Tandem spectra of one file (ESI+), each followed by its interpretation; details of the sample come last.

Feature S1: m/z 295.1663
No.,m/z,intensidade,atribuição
1,295.1631,479,precursor
2,281.1640,218,
3,199.1202,181,
4,195.1138,432,C10H15N2O2+
5,182.0913,178,
6,172.1063,161,
7,164.0811,224,
8,154.0983,278,
9,153.1010,214,
10,136.0765,999,C8H10NO+
11,110.0962,178,C7H12N+
12,101.0603,180,C5H9O2+
13,87.0446,388,C4H7O2+
14,84.0804,214,C5H10N+
What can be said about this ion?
Best ion formula, uncertain: C15H23N2O4+. (p = 0.65). RT = 1.8 min

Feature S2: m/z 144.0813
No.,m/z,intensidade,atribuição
1,144.0808,999,precursor
2,142.0663,105,
3,129.0531,69,
4,128.0506,110,C9H6N+
5,127.0551,137,C10H7+
6,117.0676,460,
7,117.0590,401,
8,116.0580,152,
9,115.0548,703,C9H7+
10,113.0297,66,
11,91.0554,322,C7H7+
12,89.0374,51,
13,84.9614,63,
What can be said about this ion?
Composition C10H10N+; not identified further. This scan alone may not settle the call. (p = 0.98). RT = 1.1 min

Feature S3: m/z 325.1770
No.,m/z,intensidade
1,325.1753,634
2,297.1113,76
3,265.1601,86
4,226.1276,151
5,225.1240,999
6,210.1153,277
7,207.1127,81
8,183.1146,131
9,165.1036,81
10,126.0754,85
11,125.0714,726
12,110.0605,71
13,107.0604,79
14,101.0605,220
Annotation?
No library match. Tentative formulas, best first: C16H25N2O5+ (54% of fragment height). Low-mass fragments fit 125.0714 C6H9N2O+, 110.0605 C6H8NO+, 107.0604 C6H7N2+, 101.0605 C5H9O2+. RT = 1.2 min

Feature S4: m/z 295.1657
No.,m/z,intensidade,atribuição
1,295.1657,689,precursor
2,281.1585,124,
3,235.1473,103,
4,217.1314,327,
5,199.1227,108,C13H15N2+
6,195.1134,365,C10H15N2O2+
7,189.1383,124,C12H17N2+
8,182.0918,163,
9,153.1049,107,
10,136.0758,999,C8H10NO+
11,119.0496,182,C8H7O+
12,110.0961,123,C7H12N+
13,91.0546,191,C7H7+
14,87.0458,151,
Identity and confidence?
Likely formula C15H22N2O4 ([M+H]+, ion C15H23N2O4+). Class: Carboxylic acids and derivatives. (p = 0.88). RT = 1.8 min

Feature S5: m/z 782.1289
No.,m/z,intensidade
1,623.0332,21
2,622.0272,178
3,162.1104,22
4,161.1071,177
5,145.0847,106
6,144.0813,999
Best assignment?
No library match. No formula scored well. Low-mass fragments fit 161.1071 C10H13N2+, 144.0813 C10H10N+. RT = 1.1 min

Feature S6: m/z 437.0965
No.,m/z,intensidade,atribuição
1,323.0714,56,
2,264.0205,66,
3,246.0145,46,
4,231.0487,199,
5,230.0425,999,C10H9NNaO4+
6,229.0964,56,
7,208.0617,88,C10H10NO4+
8,162.0565,119,
Which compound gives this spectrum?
Best ion formula, uncertain: C20H18N2NaO8+. (p = 0.87). RT = 1.4 min

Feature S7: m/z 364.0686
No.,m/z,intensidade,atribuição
1,285.0990,36,
2,259.0765,31,
3,217.1375,37,
4,216.9881,53,
5,191.0237,52,
6,190.0310,54,
7,189.0262,612,C5H9N4S2+
8,176.0523,58,
9,162.0526,36,
10,156.0442,66,
11,155.0383,999,C5H7N4S+
12,147.0074,51,
13,138.0125,245,C5H4N3S+
14,113.0175,223,C4H5N2S+
Identity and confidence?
Tentatively CC1N=C(CCSCc2csc(N=C(N)N)n2)NS(=O)(=O)N1 (C10H17N7O2S3, [M+H]+). Class: Azoles. (p = 0.64). RT = 1.4 min.
Possible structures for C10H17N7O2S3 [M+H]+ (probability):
CC1N=C(CCSCc2csc(N=C(N)N)n2)NS(=O)(=O)N1 (64%)
none of these (36%)

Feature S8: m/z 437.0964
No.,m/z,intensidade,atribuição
1,282.0298,43,
2,264.0192,63,
3,246.0103,37,
4,231.0457,118,
5,230.0430,999,C10H9NNaO4+
6,208.0589,45,C8H11NNaO4+
7,163.0568,21,
8,162.0559,115,C9H8NO2+
Best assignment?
Best ion formula, uncertain: C20H18N2NaO8+. (p = 0.87). RT = 1.4 min

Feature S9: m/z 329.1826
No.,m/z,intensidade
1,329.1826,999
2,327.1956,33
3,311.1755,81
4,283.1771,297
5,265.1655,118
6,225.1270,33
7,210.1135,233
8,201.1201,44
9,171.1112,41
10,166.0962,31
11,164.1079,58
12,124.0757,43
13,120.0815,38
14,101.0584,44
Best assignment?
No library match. Tentative formulas, best first: C14H25N4O5+ (60% of fragment height). Top candidate: [M+H]+ of C14H24N4O5. Under C14H25N4O5+: main product ions: 283.1771 C13H23N4O3+, 265.1655 C13H21N4O2+, 210.1135 C11H16NO3+, 164.1079 C10H14NO+, 124.0757 C7H10NO+, 120.0815 C8H10N+. Losses from the precursor: CH2O2 to 283.1771. RT = 1.3 min

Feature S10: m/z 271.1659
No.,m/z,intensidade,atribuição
1,271.1654,999,precursor
2,171.1132,94,C8H15N2O2+
3,154.0859,110,C8H12NO2+
4,152.0715,89,C8H10NO2+
5,144.1049,42,
6,136.0762,182,C8H10NO+
7,126.0940,33,
8,108.0812,46,C7H10N+
9,108.0458,34,
10,101.0609,24,C5H9O2+
11,98.0951,46,
12,94.0655,127,C6H8N+
13,91.0546,22,C7H7+
14,82.0653,44,C5H8N+
Annotation?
Likely formula C13H22N2O4 ([M+H]+, ion C13H23N2O4+). (p = 0.77). RT = 1.7 min.
Possible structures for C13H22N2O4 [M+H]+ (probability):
O=C(O)CCCCN=CCC=NCCCCC(=O)O (in silico) (10%)
none of these (90%)

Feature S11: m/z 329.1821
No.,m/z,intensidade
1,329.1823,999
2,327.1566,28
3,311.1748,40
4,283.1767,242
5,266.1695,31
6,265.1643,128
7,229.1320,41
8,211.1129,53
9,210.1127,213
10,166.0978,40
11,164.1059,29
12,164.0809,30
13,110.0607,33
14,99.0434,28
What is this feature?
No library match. Tentative formulas, best first: C14H25N4O5+ (66% of fragment height). Top candidate: [M+H]+ of C14H24N4O5. Under C14H25N4O5+: fragments: 283.1767 C13H23N4O3+, 210.1127 C11H16NO3+, 166.0978 C8H12N3O+, 110.0607 C6H8NO+, 99.0434 C5H7O2+. Losses from the precursor: CH2O2 to 283.1767. RT = 1.3 min

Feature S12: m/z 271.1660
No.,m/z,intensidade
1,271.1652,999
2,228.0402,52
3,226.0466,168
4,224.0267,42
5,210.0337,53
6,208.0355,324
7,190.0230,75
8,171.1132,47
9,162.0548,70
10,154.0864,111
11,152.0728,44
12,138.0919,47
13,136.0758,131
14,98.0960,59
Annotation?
Best ion formula, uncertain: C13H23N2O4+. This scan alone may not settle the call. RT = 1.5 min

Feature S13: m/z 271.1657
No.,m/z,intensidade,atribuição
1,271.1645,999,precursor
2,253.1538,30,
3,171.1134,84,C8H15N2O2+
4,154.0877,134,
5,153.1033,20,C8H13N2O+
6,152.0709,29,C8H10NO2+
7,144.1011,39,
8,136.0765,139,C8H10NO+
9,126.0944,41,
10,108.0812,46,C7H10N+
11,98.0973,57,C6H12N+
12,94.0657,96,C6H8N+
13,83.0490,21,C5H7O+
14,82.0632,22,
Which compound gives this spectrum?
Likely formula C13H22N2O4 ([M+H]+, ion C13H23N2O4+). (p = 0.77). RT = 1.6 min.
Possible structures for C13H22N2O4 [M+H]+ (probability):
O=C(O)CCCCN=CCC=NCCCCC(=O)O (in silico) (10%)
none of these (90%)

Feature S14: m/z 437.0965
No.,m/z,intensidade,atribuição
1,434.2303,31,
2,231.0455,100,
3,230.0427,999,C10H9NNaO4+
4,208.0618,71,C10H10NO4+
5,162.0564,124,
6,84.0458,37,
What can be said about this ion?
Best ion formula, uncertain: C20H18N2NaO8+. (p = 0.87). RT = 1.4 min

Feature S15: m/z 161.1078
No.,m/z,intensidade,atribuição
1,155.0621,104,
2,145.0844,91,
3,144.0805,999,C10H10N+
4,143.0730,502,C10H9N+•
5,142.0648,33,
6,128.0517,47,
7,127.0547,40,
8,117.0643,137,
9,116.0552,29,
10,115.0551,178,C9H7+
11,103.0546,32,
12,91.0544,72,C7H7+
13,89.0389,21,
Which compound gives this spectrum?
[M+H]+ of C10H12N2, probably Tryptamine, NCCc1c[nH]c2ccccc12. Class: Indoles and derivatives. (p = 0.83). RT = 1.1 min.
Possible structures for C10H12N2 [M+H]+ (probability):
Tryptamine, NCCc1c[nH]c2ccccc12 (83%)
none of these (17%)

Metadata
Species: Homo sapiens
Acquired on: maXis
Preparation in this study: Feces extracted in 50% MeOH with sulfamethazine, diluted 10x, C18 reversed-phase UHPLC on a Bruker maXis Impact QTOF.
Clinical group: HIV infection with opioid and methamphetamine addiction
Material: feces
Extract: 50% methanol
Method: C18 RP-UHPLC, Bruker maXis Impact
Treatment: no buffer
Project: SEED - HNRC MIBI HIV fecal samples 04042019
Keywords: CMI, SEED, HIV, fecal, Human
